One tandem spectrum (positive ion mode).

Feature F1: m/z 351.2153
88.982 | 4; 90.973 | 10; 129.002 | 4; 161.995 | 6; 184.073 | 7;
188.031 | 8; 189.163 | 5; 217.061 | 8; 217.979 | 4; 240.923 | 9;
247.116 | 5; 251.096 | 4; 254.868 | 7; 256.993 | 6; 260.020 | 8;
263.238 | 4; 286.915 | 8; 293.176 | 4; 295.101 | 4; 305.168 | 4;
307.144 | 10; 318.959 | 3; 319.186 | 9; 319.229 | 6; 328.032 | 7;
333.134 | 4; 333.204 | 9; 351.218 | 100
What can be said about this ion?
Losses from the precursor: H2O to 333.204, C6H10O5 to 189.163. RT 14.3 min.

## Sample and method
MS platform: 6545 Q-TOF LC/MS
Run type: blank
Project: Untargeted metabolomics of mice BALF (treatment of ARDS with EVs)
MassIVE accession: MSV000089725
